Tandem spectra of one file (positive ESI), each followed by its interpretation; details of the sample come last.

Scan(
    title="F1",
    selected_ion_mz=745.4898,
    ions={163.112: (4, "C11H15O+"), 203.143: 2, 219.175: (100, "C15H23O+"), 672.402: 3, 728.463: (14, "C44H62N3O6+ (loss of NH3)"), 745.491: (93, "C44H65N4O6+ (precursor)")}
)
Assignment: [M+NH4]+ of C44H61N3O6; best candidate, uncertain: CC(C)(C)c1cc(Cn2c(=O)n(Cc3cc(C(C)(C)C)c(O)c(C(C)(C)C)c3)c(=O)n(Cc3cc(C(C)(C)C)c(O)c(C(C)(C)C)c3)c2=O)ccc1O. Likely class: Benzene and substituted derivatives. Estimated probability 0.67. Retention 247 s.
Ranked candidates for C44H61N3O6 [M+NH4]+: CC(C)(C)c1cc(Cn2c(=O)n(Cc3cc(C(C)(C)C)c(O)c(C(C)(C)C)c3)c(=O)n(Cc3cc(C(C)(C)C)c(O)c(C(C)(C)C)c3)c2=O)ccc1O (67%); something else (33%)

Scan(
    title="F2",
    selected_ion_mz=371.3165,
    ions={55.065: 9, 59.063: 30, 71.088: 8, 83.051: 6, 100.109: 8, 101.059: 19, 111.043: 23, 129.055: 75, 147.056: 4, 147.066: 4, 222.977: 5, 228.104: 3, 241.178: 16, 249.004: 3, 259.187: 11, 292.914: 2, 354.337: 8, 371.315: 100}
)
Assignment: The ion is C22H43O4+. This scan alone may not settle the call. Retention 249 s.

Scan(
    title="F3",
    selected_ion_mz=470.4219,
    ions={83.087: (2, "C6H11+"), 100.113: (57, "C6H14N+"), 102.129: 1, 228.235: 2, 351.260: 15, 352.248: 2, 383.330: 5, 393.252: 1, 393.288: 2, 410.280: 1, 410.292: 7, 435.325: 6, 453.329: 1, 470.418: (100, "C28H56NO4+ (precursor)")}
)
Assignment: The ion is C28H56NO4+. This scan alone may not settle the call. Estimated probability 0.92. Retention 250 s.

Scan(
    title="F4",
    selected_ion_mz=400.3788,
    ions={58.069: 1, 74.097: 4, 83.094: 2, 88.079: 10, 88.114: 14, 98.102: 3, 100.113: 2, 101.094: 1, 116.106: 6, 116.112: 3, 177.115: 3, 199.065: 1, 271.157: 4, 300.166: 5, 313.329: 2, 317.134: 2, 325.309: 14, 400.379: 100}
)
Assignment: Ion C24H50NO3+, likely [M+H]+ of C24H49NO3; structure open. Retention 256 s.

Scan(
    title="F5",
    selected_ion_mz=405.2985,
    ions={57.069: (2, "C4H9+"), 57.077: 11, 71.089: 19, 149.023: (57, "C8H5O3+"), 194.920: 14, 257.033: 5, 261.143: 8, 261.156: 5, 322.213: (9, "C19H30O4+•"), 345.194: 3, 405.299: (100, "C25H41O4+ (precursor)")}
)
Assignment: [M+H]+ of C25H40O4; a weak lead is 2-O-(6-methylheptyl) 1-O-nonyl benzene-1,2-dicarboxylate, CCCCCCCCCOC(=O)c1ccccc1C(=O)OCCCCCC(C)C or something close to it. Likely class: Benzene and substituted derivatives. Estimated probability 0.51. Retention 257 s.

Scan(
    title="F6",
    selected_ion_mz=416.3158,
    ions={88.085: 11, 88.114: 29, 100.119: 8, 107.049: (18, "C7H7O+"), 119.090: 5, 135.081: (40, "C9H11O+"), 135.104: 8, 191.142: (51, "C13H19O+"), 193.119: 18, 247.206: (30, "C17H27O+"), 249.181: 5, 249.194: 5, 287.166: (39, "C18H23O3+"), 343.222: 100, 353.141: 12, 399.182: 7, 399.248: 10, 416.315: (83, "C26H42NO3+ (precursor)")}
)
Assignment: The ion is C26H42NO3+. This scan alone may not settle the call. Estimated probability 0.93. Retention 257 s.

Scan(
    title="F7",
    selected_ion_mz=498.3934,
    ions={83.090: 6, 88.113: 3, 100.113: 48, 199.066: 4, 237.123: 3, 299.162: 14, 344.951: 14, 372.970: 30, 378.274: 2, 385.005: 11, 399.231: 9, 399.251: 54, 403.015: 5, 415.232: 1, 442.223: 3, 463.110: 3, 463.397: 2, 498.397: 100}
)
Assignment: Small ions: 100.113 C6H14N+, 88.113 C5H14N+. Retention 257 s.

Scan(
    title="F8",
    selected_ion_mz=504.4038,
    ions={55.055: 3, 83.088: 4, 84.080: 2, 88.115: 6, 100.112: (76, "C6H14N+"), 149.023: (8, "C8H5O3+"), 157.089: 3, 251.142: 1, 335.224: 2, 391.285: (3, "C24H39O4+"), 405.146: 2, 405.237: 6, 421.207: 1, 421.249: 8, 504.406: (100, "C31H54NO4+ (precursor)")}
)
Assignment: Tentative composition C31H54NO4+. This scan alone may not settle the call. Estimated probability 0.71. Retention 258 s.

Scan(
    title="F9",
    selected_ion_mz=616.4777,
    ions={125.097: 2, 127.111: 4, 171.108: 2, 211.208: 4, 227.128: (26, "C12H19O4+"), 343.218: 8, 371.243: (24, "C20H35O6+"), 411.346: (41, "C25H47O4+"), 425.368: 3, 427.296: 3, 455.337: (71, "C26H47O6+"), 483.374: 7, 554.299: 2, 557.176: 4, 581.441: (52, "C34H61O7+ (loss of H2O + NH3)"), 599.424: 2, 599.450: (4, "C34H63O8+ (loss of NH3)"), 616.478: (100, "C34H66NO8+ (precursor)")}
)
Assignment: Tentative composition C34H66NO8+. Retention 258 s.

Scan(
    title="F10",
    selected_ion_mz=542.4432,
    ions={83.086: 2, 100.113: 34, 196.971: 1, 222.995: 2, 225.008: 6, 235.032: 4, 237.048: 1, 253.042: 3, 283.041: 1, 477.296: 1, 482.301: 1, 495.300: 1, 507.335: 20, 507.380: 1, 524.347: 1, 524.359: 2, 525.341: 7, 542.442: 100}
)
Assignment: Small ions: 100.113 C6H14N+, 83.086 C6H11+. Retention 260 s.

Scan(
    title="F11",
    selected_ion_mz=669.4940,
    ions={59.060: 1, 100.111: 1, 101.116: 1, 252.195: 1, 279.088: 1, 436.248: 1, 450.235: 1, 480.383: 1, 486.429: 14, 508.358: 1, 569.332: 1, 570.320: 1, 570.347: 2, 579.494: 1, 610.420: (23, "C32H62NNaO6P+ (loss of C3H9N)"), 624.485: 2, 634.400: 1, 669.494: (100, "C35H71N2NaO6P+ (precursor)")}
)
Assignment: Tentatively the lipid SM 30:1;O2 (C35H71N2O6P, [M+Na]+). Estimated probability 0.51. Retention 261 s.

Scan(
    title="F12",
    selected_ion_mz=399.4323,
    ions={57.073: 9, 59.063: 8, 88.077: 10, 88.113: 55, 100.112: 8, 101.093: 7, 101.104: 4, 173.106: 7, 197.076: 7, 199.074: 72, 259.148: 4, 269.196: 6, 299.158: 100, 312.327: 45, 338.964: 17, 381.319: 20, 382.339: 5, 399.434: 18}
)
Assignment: Small ions: 100.112 C6H14N+, 88.113 C5H14N+. Retention 262 s.

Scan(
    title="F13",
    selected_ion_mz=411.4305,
    ions={59.061: (6, "C2H7N2+"), 83.085: 4, 88.111: (20, "C5H14N+"), 100.114: 37, 151.027: 5, 310.133: 3, 310.180: 18, 311.345: 3, 312.167: 12, 312.200: 8, 312.255: 3, 312.326: (100, "C20H42NO+ (loss of C6H13N)"), 324.328: (44, "C21H42NO+ (loss of C5H13N)"), 328.211: 4, 370.278: 4, 393.203: 4, 394.298: 7, 411.424: 36}
)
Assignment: Tentative composition C26H55N2O+. This scan alone may not settle the call. Estimated probability 0.71. Retention 263 s.
Ranked candidates for C26H55N2O [M]+: dimethyl-[3-(octadecanoylamino)propyl]-propylazanium, CCCCCCCCCCCCCCCCCC(=O)NCCC[N+](C)(C)CCC (7%); diethyl-methyl-[3-(octadecanoylamino)propyl]azanium, CCCCCCCCCCCCCCCCCC(=O)NCCC[N+](C)(CC)CC (6%); something else (87%)

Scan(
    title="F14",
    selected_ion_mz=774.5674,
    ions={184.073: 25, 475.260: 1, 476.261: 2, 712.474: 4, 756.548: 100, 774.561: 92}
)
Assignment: Tentative composition C42H81NO9P+. This scan alone may not settle the call. Retention 264 s.

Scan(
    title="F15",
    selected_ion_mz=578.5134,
    ions={59.063: 3, 100.114: 4, 163.147: 3, 245.229: 2, 263.233: 2, 279.223: 2, 321.277: 3, 417.364: 4, 419.344: 2, 419.380: 2, 449.364: 3, 479.377: 3, 518.308: 4, 525.470: (9, "C36H61O2+ (loss of 2 H2O + NH3)"), 543.470: 18, 543.493: 8, 561.376: 4, 561.485: (100, "C36H65O4+ (loss of NH3)")}
)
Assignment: Ion C36H68NO4+, likely [M+NH4]+ of C36H64O4; structure open. Likely class: Fatty Acyls. This scan alone may not settle the call. Estimated probability 0.81. Retention 264 s.
Ranked candidates for C36H64O4 [M+NH4]+: CCCCCCC1C=CC(CCCCCCCC(=O)O)C(C=CCCCCCCCC(=O)O)C1CCCCCC (26%); CCCCCC1C=CC(CCCCCCCCC(=O)O)C(CC=CCCCCCCCC(=O)O)C1CCCCC (11%); CCCCCC=CCC1C(CCCCCC)C=CC(CCCCCCCC(=O)O)C1CCCCCCCC(=O)O (10%); CCCCCCCCC1C=CC(CCCCCC(=O)O)C(CC=CCCCCC(=O)O)C1CCCCCCCC (3%); CCCCCC=CC1C(CCCCC)C=CC(CCCCCCCCC(=O)O)C1CCCCCCCCC(=O)O (3%); something else (47%)

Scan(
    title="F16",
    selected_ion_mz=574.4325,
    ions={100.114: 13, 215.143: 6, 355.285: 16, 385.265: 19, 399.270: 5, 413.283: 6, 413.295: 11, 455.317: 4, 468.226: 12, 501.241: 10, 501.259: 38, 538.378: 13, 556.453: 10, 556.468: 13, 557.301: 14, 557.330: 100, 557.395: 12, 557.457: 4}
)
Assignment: Tentative composition C31H60NO8+. This scan alone may not settle the call. Retention 268 s.

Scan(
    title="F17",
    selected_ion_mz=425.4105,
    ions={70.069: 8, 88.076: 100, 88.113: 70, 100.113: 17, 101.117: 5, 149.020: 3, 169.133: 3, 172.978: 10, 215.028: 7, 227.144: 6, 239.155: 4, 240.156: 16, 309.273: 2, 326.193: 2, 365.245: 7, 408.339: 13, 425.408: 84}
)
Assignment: Candidate ion formulas, none certain: C26H53N2O2+ (score 0.48, explains 49%). Small ions: 100.113 C6H14N+, 88.113 C5H14N+, 88.076 C4H10NO+. Retention 270 s.

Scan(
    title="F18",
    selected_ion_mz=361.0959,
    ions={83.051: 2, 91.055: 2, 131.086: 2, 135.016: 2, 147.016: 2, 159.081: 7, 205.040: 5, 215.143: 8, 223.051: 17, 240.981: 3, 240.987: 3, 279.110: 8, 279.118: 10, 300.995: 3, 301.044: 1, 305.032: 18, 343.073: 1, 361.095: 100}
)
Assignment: Tentative composition C15H23O6P2+. May be an in-source fragment. Retention 272 s.

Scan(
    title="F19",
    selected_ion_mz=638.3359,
    ions={223.052: 2, 271.206: 2, 279.116: 2, 335.177: 2, 377.094: 2, 453.120: 3, 509.186: (13, "C25H35O7P2+"), 565.245: 11, 621.311: (100, "C33H51O7P2+ (loss of NH3)"), 638.336: (17, "C33H54NO7P2+ (precursor)")}
)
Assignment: Tentative composition C33H54NO7P2+. Estimated probability 0.59. Retention 274 s.
Ranked candidates for C33H50O7P2 [M+NH4]+: CC(C)(C)c1ccc(OP2OCC3(CO2)COP(=O)(Oc2ccc(C(C)(C)C)cc2C(C)(C)C)OC3)c(C(C)(C)C)c1 (39%); something else (61%)

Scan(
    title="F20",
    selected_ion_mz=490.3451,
    ions={55.058: 2, 83.086: (5, "C6H11+"), 100.113: 59, 149.022: 1, 249.067: (9, "C13H14O3P+"), 305.132: (19, "C17H22O3P+"), 361.193: (58, "C21H30O3P+"), 391.289: 7, 417.154: 4, 417.181: 1, 417.257: (42, "C25H38O3P+ (loss of C4H11N)"), 473.319: (100, "C29H46O3P+ (loss of NH3)"), 490.343: (8, "C29H49NO3P+ (precursor)")}
)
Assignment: Tentative composition C29H49NO3P+. Estimated probability 0.64. Retention 275 s.

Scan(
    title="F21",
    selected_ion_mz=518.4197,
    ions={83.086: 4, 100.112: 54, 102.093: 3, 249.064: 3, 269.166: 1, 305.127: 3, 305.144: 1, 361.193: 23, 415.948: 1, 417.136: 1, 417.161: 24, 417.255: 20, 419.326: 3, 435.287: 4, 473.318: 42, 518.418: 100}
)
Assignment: Small ions: 100.112 C6H14N+, 83.086 C6H11+. Retention 275 s.

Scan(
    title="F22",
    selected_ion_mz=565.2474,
    ions={141.068: 1, 159.079: 1, 175.015: 1, 205.040: 2, 213.162: 1, 215.142: 3, 223.051: 17, 241.062: 2, 243.176: 1, 271.205: (5, "C19H27O+"), 279.114: 11, 297.124: 2, 335.177: 6, 397.060: (5, "C17H19O7P2+"), 453.122: (20, "C21H27O7P2+"), 509.185: (70, "C25H35O7P2+ (loss of C4H8)"), 565.247: (100, "C29H43O7P2+ (precursor)")}
)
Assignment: Tentative composition C29H43O7P2+. Estimated probability 0.58. Retention 280 s.

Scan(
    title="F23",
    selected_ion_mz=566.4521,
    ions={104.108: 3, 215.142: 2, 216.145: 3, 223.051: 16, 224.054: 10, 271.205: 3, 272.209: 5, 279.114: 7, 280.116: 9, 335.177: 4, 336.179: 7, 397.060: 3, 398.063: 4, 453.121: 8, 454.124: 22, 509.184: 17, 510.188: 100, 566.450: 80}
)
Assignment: Tentative composition C30H65NO6P+. Retention 280 s.

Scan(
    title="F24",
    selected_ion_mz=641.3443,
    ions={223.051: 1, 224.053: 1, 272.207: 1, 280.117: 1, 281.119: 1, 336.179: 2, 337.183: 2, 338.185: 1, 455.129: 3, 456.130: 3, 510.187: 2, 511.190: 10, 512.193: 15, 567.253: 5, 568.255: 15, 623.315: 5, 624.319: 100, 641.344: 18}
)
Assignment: Candidate ion formulas, none certain: C39H46N4NaO3+ (score 0.10, explains 84%). Mass differences fit NH3 to 624.319. Retention 282 s.

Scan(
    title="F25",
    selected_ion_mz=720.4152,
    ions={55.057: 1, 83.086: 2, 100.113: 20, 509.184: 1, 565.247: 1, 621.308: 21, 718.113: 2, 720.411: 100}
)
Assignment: Small ions: 100.113 C6H14N+, 83.086 C6H11+. Retention 284 s.

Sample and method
Sample origin: Homo sapiens
Study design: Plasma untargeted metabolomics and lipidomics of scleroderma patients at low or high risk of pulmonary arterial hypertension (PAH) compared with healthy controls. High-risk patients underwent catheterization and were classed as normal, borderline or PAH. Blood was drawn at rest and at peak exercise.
Treatment: peak exercise
Method: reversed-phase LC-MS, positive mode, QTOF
Material: plasma
Clinical group: scleroderma, low risk of PAH
Dataset: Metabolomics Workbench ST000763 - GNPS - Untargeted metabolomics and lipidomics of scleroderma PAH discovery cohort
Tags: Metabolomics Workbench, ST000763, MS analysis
